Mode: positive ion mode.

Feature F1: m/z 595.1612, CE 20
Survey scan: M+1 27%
{"peak_list": [[119.0455, 2], [127.0360, 9, "C4H8NaO3+"], [135.0813, 5, "C9H11O+"], [147.0425, 100, "C7H8NaO2+"], [148.0456, 9], [187.0591, 7, "C8H11O5+"], [193.0491, 6, "C10H9O4+"], [287.0418, 3], [314.0474, 3], [331.0851, 3], [349.0854, 20], [373.0842, 3], [391.0558, 4], [391.0862, 6], [391.1058, 4], [392.1010, 5], [595.1642, 40, "C25H32NaO15+ precursor"]]}
Interpretation: Tentative composition C25H32NaO15+. Retention 15 s.

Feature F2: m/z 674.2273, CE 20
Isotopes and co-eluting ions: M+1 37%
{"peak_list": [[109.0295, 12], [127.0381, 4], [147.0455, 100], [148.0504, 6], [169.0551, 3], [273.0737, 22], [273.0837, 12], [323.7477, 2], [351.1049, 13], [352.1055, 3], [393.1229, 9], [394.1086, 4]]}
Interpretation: Tentative composition C29H40NO17+. Another ion of the same compound would help confirm this. Retention 21 s.

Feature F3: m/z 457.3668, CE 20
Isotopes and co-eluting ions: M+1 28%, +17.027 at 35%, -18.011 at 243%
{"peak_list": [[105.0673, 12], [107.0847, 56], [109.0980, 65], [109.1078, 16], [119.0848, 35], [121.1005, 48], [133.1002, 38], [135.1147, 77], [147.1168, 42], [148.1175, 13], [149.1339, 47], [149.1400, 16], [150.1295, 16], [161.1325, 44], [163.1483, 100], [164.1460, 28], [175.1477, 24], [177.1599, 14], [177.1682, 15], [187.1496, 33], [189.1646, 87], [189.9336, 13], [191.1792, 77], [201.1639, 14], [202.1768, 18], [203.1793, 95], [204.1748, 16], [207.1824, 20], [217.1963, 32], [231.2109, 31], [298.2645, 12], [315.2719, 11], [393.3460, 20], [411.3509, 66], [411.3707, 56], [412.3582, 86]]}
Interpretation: Composition C30H49O3+; not identified further. Retention 140 s.

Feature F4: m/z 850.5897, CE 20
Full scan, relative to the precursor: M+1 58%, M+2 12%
{"peak_list": [[125.0036, 3], [184.0731, 100, "C5H15NO4P+"], [850.6006, 29, "C48H85NO9P+ precursor"]]}
Interpretation: Probably PC 40:6;O, C48H84NO9P, as [M+H]+. Retention 248 s.

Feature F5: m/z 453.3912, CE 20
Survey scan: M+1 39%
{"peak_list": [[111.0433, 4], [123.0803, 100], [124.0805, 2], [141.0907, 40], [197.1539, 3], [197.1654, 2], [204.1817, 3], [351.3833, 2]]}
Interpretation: Candidate ion formulas, none certain: C28H53O4+ (score 0.88, explains 59%). If right, neutral C28H52O4, [M+H]+. Assuming C28H53O4+: assigned ions: 141.0907 C8H13O2+, 123.0803 C8H11O+. Retention 268 s.

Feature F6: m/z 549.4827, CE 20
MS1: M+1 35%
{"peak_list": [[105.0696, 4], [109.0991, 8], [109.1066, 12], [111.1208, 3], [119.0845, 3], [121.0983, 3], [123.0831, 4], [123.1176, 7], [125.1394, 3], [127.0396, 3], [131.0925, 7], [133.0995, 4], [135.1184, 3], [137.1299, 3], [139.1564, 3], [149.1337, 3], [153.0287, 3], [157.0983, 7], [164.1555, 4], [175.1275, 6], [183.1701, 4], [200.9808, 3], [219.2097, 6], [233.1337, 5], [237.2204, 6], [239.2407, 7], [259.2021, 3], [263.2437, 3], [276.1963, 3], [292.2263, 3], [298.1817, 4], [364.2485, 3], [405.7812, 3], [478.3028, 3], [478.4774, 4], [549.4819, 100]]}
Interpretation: Low-mass fragments fit 153.0287 C6H5N2O3+, 127.0396 C6H7O3+, 123.1176 C9H15+, 105.0696 C8H9+. Retention 301 s.

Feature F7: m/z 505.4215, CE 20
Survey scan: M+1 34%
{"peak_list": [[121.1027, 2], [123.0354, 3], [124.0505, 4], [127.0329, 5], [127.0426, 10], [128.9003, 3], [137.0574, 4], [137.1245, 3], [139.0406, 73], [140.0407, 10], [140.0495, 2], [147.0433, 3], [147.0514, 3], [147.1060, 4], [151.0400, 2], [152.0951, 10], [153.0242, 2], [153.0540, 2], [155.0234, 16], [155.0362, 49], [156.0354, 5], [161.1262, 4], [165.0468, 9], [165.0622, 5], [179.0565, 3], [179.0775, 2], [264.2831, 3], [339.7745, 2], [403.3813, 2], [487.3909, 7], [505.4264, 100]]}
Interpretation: Tentative composition C32H57O4+. A better scan would help confirm this. Much of the strong signal is not assigned to this ion. Retention 305 s.

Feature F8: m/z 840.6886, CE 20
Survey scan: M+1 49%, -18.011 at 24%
{"peak_list": [[135.1169, 4], [184.0785, 4], [233.2240, 3], [245.2188, 4], [246.2357, 3], [247.2378, 3], [250.2531, 4], [262.2532, 100, "C18H32N+"], [263.2502, 30], [263.2754, 3], [279.2112, 2], [280.2678, 15], [281.2683, 5], [382.4063, 2], [398.4051, 11], [630.6099, 5], [631.6210, 3], [642.6096, 55, "C47H78+•"], [643.6324, 18], [644.6243, 11, "C47H80+•"], [644.6555, 5], [645.6465, 2], [645.9799, 3], [660.6249, 41], [661.5981, 7, "C39H81O7+"], [661.6343, 24], [662.6420, 38, "C43H84NO3+"], [663.6531, 3], [680.6391, 6], [680.6625, 18], [727.4937, 2], [822.6797, 64, "C49H92NO8+"], [823.6758, 33], [824.6609, 3], [824.6839, 8], [825.6347, 2]]}
Interpretation: Tentatively the lipid HexCer 43:2;O3 (C49H93NO9, [M+H]+). A better scan would help confirm this. Retention 341 s.

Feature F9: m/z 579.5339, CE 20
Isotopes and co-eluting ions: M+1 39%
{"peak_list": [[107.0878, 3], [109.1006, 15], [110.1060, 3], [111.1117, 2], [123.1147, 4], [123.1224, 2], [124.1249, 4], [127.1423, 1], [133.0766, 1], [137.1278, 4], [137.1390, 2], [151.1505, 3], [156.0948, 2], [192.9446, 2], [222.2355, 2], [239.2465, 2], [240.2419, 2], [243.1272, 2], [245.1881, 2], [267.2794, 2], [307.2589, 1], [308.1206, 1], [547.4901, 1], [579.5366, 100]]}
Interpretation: Low-mass fragments fit 133.0766 C8H9N2+, 109.1006 C8H13+. Retention 353 s.

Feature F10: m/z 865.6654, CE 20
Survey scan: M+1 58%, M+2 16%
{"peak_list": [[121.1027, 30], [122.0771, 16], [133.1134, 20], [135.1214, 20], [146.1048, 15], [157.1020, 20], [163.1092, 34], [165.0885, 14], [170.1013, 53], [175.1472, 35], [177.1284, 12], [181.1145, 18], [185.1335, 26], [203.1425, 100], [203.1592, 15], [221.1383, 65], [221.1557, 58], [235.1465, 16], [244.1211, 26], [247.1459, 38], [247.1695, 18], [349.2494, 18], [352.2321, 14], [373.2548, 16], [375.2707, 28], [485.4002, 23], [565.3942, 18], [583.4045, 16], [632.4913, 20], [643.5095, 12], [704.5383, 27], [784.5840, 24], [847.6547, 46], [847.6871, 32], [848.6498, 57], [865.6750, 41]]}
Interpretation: Low-mass fragments fit 157.1020 C12H13+. Retention 376 s.

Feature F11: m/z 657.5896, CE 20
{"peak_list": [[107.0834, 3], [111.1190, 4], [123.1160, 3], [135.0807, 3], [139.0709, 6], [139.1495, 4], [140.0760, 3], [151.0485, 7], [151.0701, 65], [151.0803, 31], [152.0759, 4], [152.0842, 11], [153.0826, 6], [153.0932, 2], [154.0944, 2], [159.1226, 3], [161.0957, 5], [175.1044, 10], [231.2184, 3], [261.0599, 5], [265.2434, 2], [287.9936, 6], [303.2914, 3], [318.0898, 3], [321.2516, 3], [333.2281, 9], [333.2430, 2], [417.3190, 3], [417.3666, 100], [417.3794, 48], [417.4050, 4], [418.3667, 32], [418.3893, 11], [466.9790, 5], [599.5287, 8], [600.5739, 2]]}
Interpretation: Composition C42H77N2O3+; not identified further. Another ion of the same compound would help confirm this. Much of the strong signal is not assigned to this ion. Retention 442 s.

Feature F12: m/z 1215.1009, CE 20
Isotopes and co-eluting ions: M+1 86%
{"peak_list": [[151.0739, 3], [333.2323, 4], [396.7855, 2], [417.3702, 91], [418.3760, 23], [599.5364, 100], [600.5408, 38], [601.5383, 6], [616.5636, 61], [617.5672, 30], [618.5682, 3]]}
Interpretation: Tentative composition C80H144NO6+. Another ion of the same compound would help confirm this. Much of the strong signal is not assigned to this ion. Retention 443 s.

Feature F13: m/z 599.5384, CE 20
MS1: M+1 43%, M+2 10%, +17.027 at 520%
{"peak_list": [[111.1157, 6], [135.0791, 4], [139.0773, 6], [151.0752, 94, "C9H11O2+"], [152.0777, 16], [153.0906, 9, "C9H13O2+"], [176.1189, 3], [417.3724, 100, "C28H49O2+"], [418.3762, 22]]}
Interpretation: C40H71O3+; most likely C40H70O3 as [M+H]+. No structure assigned. Another ion of the same compound would help confirm this. Retention 444 s.

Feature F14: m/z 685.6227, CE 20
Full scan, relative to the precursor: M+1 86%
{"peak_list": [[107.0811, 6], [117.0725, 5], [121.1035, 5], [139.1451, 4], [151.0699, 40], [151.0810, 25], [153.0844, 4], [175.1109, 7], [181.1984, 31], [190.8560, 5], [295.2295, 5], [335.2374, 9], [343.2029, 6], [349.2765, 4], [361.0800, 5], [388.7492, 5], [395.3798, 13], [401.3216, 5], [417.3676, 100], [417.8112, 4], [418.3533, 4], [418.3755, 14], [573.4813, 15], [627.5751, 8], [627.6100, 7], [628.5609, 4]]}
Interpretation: Composition C44H81N2O3+; not identified further. Another ion of the same compound would help confirm this. Much of the strong signal is not assigned to this ion. Retention 471 s.

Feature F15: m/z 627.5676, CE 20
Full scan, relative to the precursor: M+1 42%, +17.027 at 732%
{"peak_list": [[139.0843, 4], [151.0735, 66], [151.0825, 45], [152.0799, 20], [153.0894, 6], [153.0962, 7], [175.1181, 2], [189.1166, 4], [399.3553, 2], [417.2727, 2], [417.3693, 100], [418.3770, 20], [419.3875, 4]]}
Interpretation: Tentative composition C42H75O3+. Another ion of the same compound would help confirm this. Much of the strong signal is not assigned to this ion. Retention 471 s.

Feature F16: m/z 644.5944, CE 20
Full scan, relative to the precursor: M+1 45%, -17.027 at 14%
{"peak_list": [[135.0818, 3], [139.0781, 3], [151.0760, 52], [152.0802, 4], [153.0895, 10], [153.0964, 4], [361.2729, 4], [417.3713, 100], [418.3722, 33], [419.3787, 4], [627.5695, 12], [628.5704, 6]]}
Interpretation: Neutral losses: NH3 to 627.5695. Low-mass fragments fit 151.0760 C9H11O2+. Retention 472 s.

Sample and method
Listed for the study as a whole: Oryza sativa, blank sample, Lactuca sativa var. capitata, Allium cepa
Instrument: Waters Xevo G2 Q-Tof
Sample: organism: Prunus mume; tissue: fruit
Project: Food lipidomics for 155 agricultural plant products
